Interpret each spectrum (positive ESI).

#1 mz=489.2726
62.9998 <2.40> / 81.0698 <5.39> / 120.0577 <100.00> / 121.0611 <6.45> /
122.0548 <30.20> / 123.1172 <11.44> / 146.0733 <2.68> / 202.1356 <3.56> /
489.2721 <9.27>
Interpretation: By mass alone: 123.1172 C9H15+, 81.0698 C6H9+. Observed at 763 s.

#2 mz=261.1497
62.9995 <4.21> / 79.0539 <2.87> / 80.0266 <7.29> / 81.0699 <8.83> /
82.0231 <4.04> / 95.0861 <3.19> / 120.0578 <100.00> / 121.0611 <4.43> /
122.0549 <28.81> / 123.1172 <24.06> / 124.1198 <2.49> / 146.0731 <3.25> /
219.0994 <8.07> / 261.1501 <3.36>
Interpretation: By mass alone: 123.1172 C9H15+, 81.0699 C6H9+. Observed at 493 s.

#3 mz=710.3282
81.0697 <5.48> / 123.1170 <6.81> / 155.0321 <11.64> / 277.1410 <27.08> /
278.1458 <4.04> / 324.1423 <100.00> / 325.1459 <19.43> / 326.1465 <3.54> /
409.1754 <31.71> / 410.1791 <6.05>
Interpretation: By mass alone: 123.1170 C9H15+, 81.0697 C6H9+. Observed at 832 s.

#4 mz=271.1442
91.0545 <4.80> "C7H7+ loss of C9H12N2O2" / 167.0726 <6.30> / 168.0810 <24.21> "C12H10N+ loss of C4H9NO2" / 169.0795 <5.57> /
170.0841 <9.47> / 171.0898 <5.09> / 182.0959 <9.19> "C13H12N+ loss of C3H7NO2" / 183.0920 <17.18> "C12H11N2+ loss of C4H8O2" /
184.0991 <12.15> "C12H12N2+•" / 198.0788 <9.39> / 198.1286 <14.14> "C14H16N+ loss of C2H3NO2" / 211.0865 <29.88> "C13H11N2O+ loss of C3H8O" /
212.0936 <24.96> / 213.1009 <11.09> / 215.1550 <8.96> "C14H19N2+ loss of C2O2" / 226.1227 <15.34> "C15H16NO+ loss of CH3NO" /
227.1183 <29.20> "C14H15N2O+ loss of C2H4O" / 228.1261 <33.25> "C14H16N2O+•" / 229.1279 <5.88> / 239.0810 <4.64> /
240.0894 <6.96> / 243.1496 <36.08> "C15H19N2O+ loss of CO" / 244.1520 <8.66> / 255.1131 <24.72> "C15H15N2O2+ loss of CH4" /
256.1211 <100.00> "C15H16N2O2+•" / 257.1246 <15.01> / 269.2103 <4.95> / 271.1443 <71.63> "C16H19N2O2+ precursor"
Interpretation: Likely formula C16H18N2O2 ([M+H]+, ion C16H19N2O2+). Observed at 800 s.

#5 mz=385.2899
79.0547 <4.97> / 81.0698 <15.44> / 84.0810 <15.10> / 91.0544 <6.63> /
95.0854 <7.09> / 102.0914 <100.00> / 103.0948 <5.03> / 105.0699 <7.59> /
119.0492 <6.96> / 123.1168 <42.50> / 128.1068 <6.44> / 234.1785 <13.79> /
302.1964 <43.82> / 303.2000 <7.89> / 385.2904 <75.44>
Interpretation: By mass alone: 123.1168 C9H15+, 105.0699 C8H9+, 102.0914 C5H12NO+, 95.0854 C7H11+, 91.0544 C7H7+, 84.0810 C5H10N+, 81.0698 C6H9+. Observed at 883 s.

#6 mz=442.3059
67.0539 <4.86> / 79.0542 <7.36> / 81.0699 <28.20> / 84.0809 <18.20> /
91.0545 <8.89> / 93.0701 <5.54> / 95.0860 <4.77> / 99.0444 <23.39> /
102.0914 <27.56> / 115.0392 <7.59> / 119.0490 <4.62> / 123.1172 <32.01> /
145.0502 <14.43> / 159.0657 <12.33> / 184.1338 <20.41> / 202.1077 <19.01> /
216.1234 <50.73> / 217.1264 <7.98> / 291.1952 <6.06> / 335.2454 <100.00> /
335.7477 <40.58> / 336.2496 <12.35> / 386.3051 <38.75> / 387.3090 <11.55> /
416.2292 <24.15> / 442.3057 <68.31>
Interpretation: By mass alone: 159.0657 C7H11O4+, 123.1172 C9H15+, 115.0392 C5H7O3+, 102.0914 C5H12NO+, 99.0444 C5H7O2+, 93.0701 C7H9+, 91.0545 C7H7+, 84.0809 C5H10N+, 81.0699 C6H9+, 79.0542 C6H7+. Observed at 918 s.

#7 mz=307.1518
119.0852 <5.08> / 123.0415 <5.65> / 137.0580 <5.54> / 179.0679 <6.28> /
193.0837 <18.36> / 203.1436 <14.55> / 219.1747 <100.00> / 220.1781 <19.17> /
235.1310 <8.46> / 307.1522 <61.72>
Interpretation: By mass alone: 119.0852 C9H11+. Ranked ion formulas (unconfirmed): C15H24NaO5+ (87% of fragment height). Observed at 682 s.

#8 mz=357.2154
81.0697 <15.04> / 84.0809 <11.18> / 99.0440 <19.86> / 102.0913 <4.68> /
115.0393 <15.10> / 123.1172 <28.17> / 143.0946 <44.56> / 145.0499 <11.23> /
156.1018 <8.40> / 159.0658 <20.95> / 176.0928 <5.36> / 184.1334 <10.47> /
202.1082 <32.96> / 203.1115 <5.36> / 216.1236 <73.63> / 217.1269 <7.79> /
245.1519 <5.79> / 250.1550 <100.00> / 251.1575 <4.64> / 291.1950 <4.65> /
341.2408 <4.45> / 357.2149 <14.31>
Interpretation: By mass alone: 156.1018 C8H14NO2+, 145.0499 C6H9O4+, 123.1172 C9H15+, 115.0393 C5H7O3+, 99.0440 C5H7O2+, 84.0809 C5H10N+, 81.0697 C6H9+. Observed at 527 s.

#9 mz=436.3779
67.0547 <9.28> "C5H7+" / 81.0699 <6.60> "C6H9+" / 84.0807 <7.58> "C5H10N+" / 85.0647 <10.96> "C5H9O+" /
95.0863 <5.92> "C7H11+" / 102.0920 <9.04> "C5H12NO+" / 105.0697 <5.00> "C8H9+" / 123.1169 <5.37> "C9H15+" /
279.2329 <17.72> "C18H31O2+ loss of C9H19NO" / 296.2589 <28.12> "C18H34NO2+ loss of C9H16O" / 297.2624 <5.89> / 336.2901 <92.24> "C21H38NO2+ loss of C6H12O" /
337.2932 <17.80> / 344.2948 <12.82> / 436.3789 <100.00> "C27H50NO3+ precursor"
Interpretation: Likely formula C27H49NO3 ([M+H]+, ion C27H50NO3+). Observed at 923 s.

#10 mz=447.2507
293.1513 <25.05> "C18H22NaO2+ loss of C9H14O2" / 294.1552 <5.65> / 355.1876 <4.55> "C20H28NaO4+ loss of C7H8" / 447.2513 <100.00> "C27H36NaO4+ precursor"
Interpretation: Likely formula C27H36O4 ([M+Na]+, ion C27H36NaO4+). Likely class: Prenol lipids. Another ion of the same compound would help confirm this. Observed at 927 s.

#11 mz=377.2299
223.1306 <4.99> "C11H20NaO3+ loss of C9H14O2" / 359.2192 <100.00> "C20H32NaO4+ loss of H2O" / 360.2230 <18.70> / 377.2297 <13.55> "C20H34NaO5+ precursor"
Interpretation: Likely formula C20H34O5 ([M+Na]+, ion C20H34NaO5+). Observed at 885 s.
Candidates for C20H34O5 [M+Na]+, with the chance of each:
- 38% dinoprost, CCCCCC(O)C=CC1C(O)CC(O)C1CC=CCCCC(=O)O
- 15% alprostadil, CCCCCC(O)C=CC1C(O)CC(=O)C1CCCCCCC(=O)O
- 7% 6-beta-Prostaglandin I1, CCCCCC(O)C=CC1C(O)CC2OC(CCCCC(=O)O)CC21
- 5% PGD1, CCCCCC(O)C=CC1C(=O)CC(O)C1CCCCCCC(=O)O
- 35% none of these

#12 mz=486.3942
62.0602 <2.81> / 67.0543 <4.97> "C5H7+" / 77.0386 <2.81> / 79.0543 <6.95> "C6H7+" /
81.0699 <6.95> "C6H9+" / 84.0809 <7.28> "C5H10N+" / 85.0649 <10.06> "C5H9O+" / 91.0544 <9.61> "C7H7+" /
93.0699 <3.88> "C7H9+" / 95.0856 <3.32> / 99.0441 <4.03> "C5H7O2+" / 102.0916 <13.77> "C5H12NO+" /
105.0700 <4.46> "C8H9+" / 117.0701 <2.98> / 119.0859 <2.40> / 123.1169 <3.75> "C9H15+" /
131.0860 <3.15> / 184.1700 <3.29> / 201.1647 <1.95> / 329.2479 <5.61> "C22H33O2+ loss of C9H19NO" /
346.2749 <17.88> "C22H36NO2+ loss of C9H16O" / 347.2780 <3.81> / 386.3061 <87.45> "C25H40NO2+ loss of C6H12O" / 387.3094 <23.16> /
388.3129 <3.05> / 430.3315 <3.72> "C27H44NO3+ loss of C4H8" / 486.3947 <100.00> "C31H52NO3+ precursor"
Interpretation: Likely formula C31H51NO3 ([M+H]+, ion C31H52NO3+). Observed at 947 s.
Candidates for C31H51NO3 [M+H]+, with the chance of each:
- 19% CCC=CCC=CCC=CCC=CCC=CCCCC(=O)OCCN1C(C)(C)CC(O)CC1(C)C (in silico)
- 81% none of these

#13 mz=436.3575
93.0704 <6.34> "C7H9+" / 119.0855 <5.51> "C9H11+" / 145.1010 <6.09> "C11H13+" / 156.1745 <5.87> "C10H22N+" /
179.0847 <5.51> / 207.1164 <7.71> "C16H15+" / 235.1496 <8.51> / 336.2892 <15.43> /
344.2944 <19.17> "C23H38NO+ loss of C7H8" / 346.3105 <5.31> "C23H40NO+ loss of C7H6" / 421.3345 <9.18> "C29H43NO+•" / 436.3568 <100.00> "C30H46NO+ precursor"
Interpretation: Ion formula probably C30H46NO+. Observed at 928 s.

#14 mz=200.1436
142.0653 <3.27> "C10H8N+ loss of C4H10" / 143.0729 <13.26> "C10H9N+•" / 168.0810 <5.57> / 170.0966 <28.88> "C12H12N+ loss of C2H6" /
171.1025 <9.88> / 200.1438 <100.00> "C14H18N+ precursor"
Interpretation: Likely formula C14H17N ([M+H]+, ion C14H18N+). Likely class: Quinolines and derivatives. Observed at 555 s.

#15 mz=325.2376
67.0541 <69.82> "C5H7+" / 77.0387 <25.46> "C6H5+" / 79.0543 <85.50> "C6H7+" / 81.0699 <76.03> "C6H9+" /
85.0646 <15.89> "C5H9O+" / 91.0544 <62.01> "C7H7+" / 93.0700 <68.21> "C7H9+" / 95.0857 <46.56> "C7H11+" /
105.0696 <31.93> "C8H9+" / 107.0859 <40.87> "C8H11+" / 109.1012 <34.96> "C8H13+" / 117.0704 <12.20> "C9H9+" /
119.0861 <15.62> "C9H11+" / 121.1014 <46.78> "C9H13+" / 123.1176 <16.76> "C9H15+" / 131.0856 <27.32> "C10H11+ loss of C9H22O4" /
133.1017 <23.45> "C10H13+ loss of C9H20O4" / 135.1172 <71.53> "C10H15+ loss of C9H18O4" / 136.1205 <11.70> / 137.1327 <15.06> "C10H17+ loss of C9H16O4" /
145.1010 <22.52> "C11H13+ loss of C8H20O4" / 147.1174 <23.45> "C11H15+ loss of C8H18O4" / 149.0963 <10.42> "C10H13O+ loss of C9H20O3" / 149.1326 <64.50> "C11H17+ loss of C8H16O4" /
159.1173 <32.18> "C12H15+ loss of C7H18O4" / 163.1128 <9.82> "C11H15O+ loss of C8H18O3" / 173.1327 <30.54> "C13H17+ loss of C6H16O4" / 177.1273 <11.72> "C12H17O+ loss of C7H16O3" /
187.1486 <13.96> / 205.1957 <32.45> "C15H25+ loss of C4H8O4" / 206.1987 <9.77> / 215.1799 <99.17> "C16H23+ loss of C3H10O4" /
216.1834 <20.73> / 233.1904 <100.00> "C16H25O+ loss of C3H8O3" / 234.1948 <10.03> / 307.2262 <12.20> "C19H31O3+ loss of H2O"
Interpretation: Likely the lipid MG 16:3 (C19H32O4, [M+H]+). Observed at 936 s.

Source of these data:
Organism: Pseudo-nitzschia multistriata
Acquired on: Bruker Daltonics maXis series
Medium: artificial sea water
Material: cell pellet endo-metabolites
Title: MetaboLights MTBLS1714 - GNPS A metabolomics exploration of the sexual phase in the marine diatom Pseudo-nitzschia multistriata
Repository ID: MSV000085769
